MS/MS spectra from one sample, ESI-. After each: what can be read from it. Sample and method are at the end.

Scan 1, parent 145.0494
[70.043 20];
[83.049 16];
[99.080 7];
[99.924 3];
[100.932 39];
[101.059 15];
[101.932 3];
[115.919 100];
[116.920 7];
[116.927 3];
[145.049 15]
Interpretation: Likely inorganic or metal-containing ion. The spectrum may be mixed. Retention time: 759 s. Energy setting: 21.5.

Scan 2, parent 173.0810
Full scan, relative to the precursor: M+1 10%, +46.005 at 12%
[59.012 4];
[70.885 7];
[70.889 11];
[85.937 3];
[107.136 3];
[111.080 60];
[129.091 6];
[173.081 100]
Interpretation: Likely inorganic or metal-containing ion. This scan alone may not settle the call. Retention time: 758 s. Energy setting: 21.5.

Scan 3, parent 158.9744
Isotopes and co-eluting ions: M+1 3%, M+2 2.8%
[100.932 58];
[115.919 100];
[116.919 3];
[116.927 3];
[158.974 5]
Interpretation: Likely inorganic or metal-containing ion. Retention time: 763 s. Energy setting: 21.5.

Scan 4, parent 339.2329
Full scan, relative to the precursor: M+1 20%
[73.883 1];
[87.045 1] [C4H7O2-];
[163.112 4] [C11H15O-];
[212.186 1];
[339.233 100] [C23H31O2- (precursor)]
Interpretation: [M-H]- of C23H32O2; a weak lead is 2,2`-Methylenebis(6-tert-butyl-p-cresol), Cc1cc(Cc2cc(C)cc(C(C)(C)C)c2O)c(O)c(C(C)(C)C)c1 or something close to it. Likely class: Benzene and substituted derivatives. Retention time: 757 s. Energy setting: 21.5.
Chance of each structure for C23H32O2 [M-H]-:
- 2,2`-Methylenebis(6-tert-butyl-p-cresol), Cc1cc(Cc2cc(C)cc(C(C)(C)C)c2O)c(O)c(C(C)(C)C)c1 (48%)
- Cc1cc(O)c(C(C)(C)C)cc1Cc1cc(C(C)(C)C)c(O)cc1C (5%)
- Cc1ccc(Cc2ccc(C)c(C(C)(C)C)c2O)c(O)c1C(C)(C)C (5%)
- none of these (42%)

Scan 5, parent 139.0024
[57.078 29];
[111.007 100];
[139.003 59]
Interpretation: Likely inorganic or metal-containing ion. This scan alone may not settle the call. Retention time: 756 s. Energy setting: 21.5.

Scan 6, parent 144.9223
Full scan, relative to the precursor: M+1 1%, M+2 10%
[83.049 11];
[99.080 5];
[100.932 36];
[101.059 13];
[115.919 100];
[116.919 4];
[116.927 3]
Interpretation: Likely inorganic or metal-containing ion. Retention time: 763 s. Energy setting: 21.5.

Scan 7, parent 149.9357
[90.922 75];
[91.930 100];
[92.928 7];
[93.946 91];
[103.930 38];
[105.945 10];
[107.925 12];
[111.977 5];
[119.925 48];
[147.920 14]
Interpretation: Likely inorganic or metal-containing ion. Retention time: 757 s. Energy setting: 21.5.

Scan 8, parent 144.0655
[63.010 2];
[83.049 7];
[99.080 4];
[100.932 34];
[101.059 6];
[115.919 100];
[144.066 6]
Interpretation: Likely inorganic or metal-containing ion. Retention time: 762 s. Energy setting: 21.5.

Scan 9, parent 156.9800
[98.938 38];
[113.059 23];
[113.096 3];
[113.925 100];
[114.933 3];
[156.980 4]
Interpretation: Likely inorganic or metal-containing ion. Retention time: 757 s. Energy setting: 21.5.

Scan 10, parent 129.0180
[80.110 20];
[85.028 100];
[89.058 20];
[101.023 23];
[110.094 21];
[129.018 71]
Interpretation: Likely inorganic or metal-containing ion. This scan alone may not settle the call. The spectrum may be mixed. Retention time: 761 s. Energy setting: 21.5.

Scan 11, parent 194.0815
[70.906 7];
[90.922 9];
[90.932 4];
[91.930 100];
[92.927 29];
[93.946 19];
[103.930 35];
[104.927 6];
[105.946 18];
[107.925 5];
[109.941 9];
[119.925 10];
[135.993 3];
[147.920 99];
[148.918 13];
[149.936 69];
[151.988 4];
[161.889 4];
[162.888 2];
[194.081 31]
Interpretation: Likely inorganic or metal-containing ion. The spectrum may be mixed. Retention time: 762 s. Energy setting: 21.5.

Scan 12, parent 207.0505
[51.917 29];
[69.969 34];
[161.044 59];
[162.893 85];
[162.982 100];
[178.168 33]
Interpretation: Likely inorganic or metal-containing ion. The spectrum may be mixed. Retention time: 759 s. Energy setting: 21.5.

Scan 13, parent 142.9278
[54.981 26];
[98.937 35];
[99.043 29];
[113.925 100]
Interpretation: Likely inorganic or metal-containing ion. The spectrum may be mixed. Retention time: 763 s. Energy setting: 21.5.

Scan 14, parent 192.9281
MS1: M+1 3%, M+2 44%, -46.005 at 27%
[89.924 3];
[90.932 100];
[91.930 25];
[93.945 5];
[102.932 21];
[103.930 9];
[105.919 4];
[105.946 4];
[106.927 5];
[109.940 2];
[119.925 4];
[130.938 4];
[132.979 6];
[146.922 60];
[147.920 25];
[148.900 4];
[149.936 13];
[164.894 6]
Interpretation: Likely inorganic or metal-containing ion. Retention time: 756 s. Energy setting: 21.5.

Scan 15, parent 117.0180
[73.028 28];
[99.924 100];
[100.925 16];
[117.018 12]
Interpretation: Likely inorganic or metal-containing ion. The spectrum may be mixed. Retention time: 755 s. Energy setting: 21.5.

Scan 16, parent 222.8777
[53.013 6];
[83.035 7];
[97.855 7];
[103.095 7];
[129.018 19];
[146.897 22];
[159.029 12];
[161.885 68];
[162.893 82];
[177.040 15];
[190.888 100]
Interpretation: Likely inorganic or metal-containing ion. Retention time: 759 s. Energy setting: 21.5.

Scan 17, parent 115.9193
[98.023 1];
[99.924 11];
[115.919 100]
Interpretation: Likely inorganic or metal-containing ion. Retention time: 756 s. Energy setting: 21.5.

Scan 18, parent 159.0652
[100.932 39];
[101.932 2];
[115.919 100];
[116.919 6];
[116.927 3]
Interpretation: Likely inorganic or metal-containing ion. The spectrum may be mixed. Retention time: 759 s. Energy setting: 21.5.

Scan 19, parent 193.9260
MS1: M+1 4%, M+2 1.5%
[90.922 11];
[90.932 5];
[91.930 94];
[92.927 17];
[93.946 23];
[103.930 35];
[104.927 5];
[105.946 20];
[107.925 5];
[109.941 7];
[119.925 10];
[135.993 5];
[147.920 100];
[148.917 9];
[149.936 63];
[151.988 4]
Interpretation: Likely inorganic or metal-containing ion. Retention time: 756 s. Energy setting: 21.5.

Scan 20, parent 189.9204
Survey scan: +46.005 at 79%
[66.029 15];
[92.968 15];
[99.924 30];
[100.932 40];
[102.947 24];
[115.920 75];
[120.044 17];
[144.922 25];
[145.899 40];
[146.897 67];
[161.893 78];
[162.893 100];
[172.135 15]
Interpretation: Likely inorganic or metal-containing ion. Retention time: 763 s. Energy setting: 21.5.

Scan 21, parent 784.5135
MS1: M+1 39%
[255.233 25] [C16H31O2-];
[277.187 3];
[277.217 100] [C18H29O2-];
[277.249 3];
[279.233 2];
[524.299 6] [C24H47NO9P-];
[738.476 4];
[784.513 77] [C42H75NO10P- (precursor)]
Interpretation: Likely the lipid PS 36:3 (C42H76NO10P, [M-H]-). Retention time: 756 s. Energy setting: 21.5.

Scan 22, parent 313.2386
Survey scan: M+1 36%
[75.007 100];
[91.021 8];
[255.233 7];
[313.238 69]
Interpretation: Likely formula C18H34O4 ([M-H]-, ion C18H33O4-). Retention time: 757 s. Energy setting: 21.5.

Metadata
Sample origin: Solanum lycopersicum
Instrument: Thermo Q Exactive Plus Orbitrap
Preparation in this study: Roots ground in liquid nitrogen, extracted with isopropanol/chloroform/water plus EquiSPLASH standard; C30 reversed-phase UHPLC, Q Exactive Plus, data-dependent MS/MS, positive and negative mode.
Run details: method: C30 reversed phase, negative mode; material: roots; extract: isopropanol/chloroform/methanol lipid extraction; strain: Moneymaker; treatment: control (no waterlogging)
Title: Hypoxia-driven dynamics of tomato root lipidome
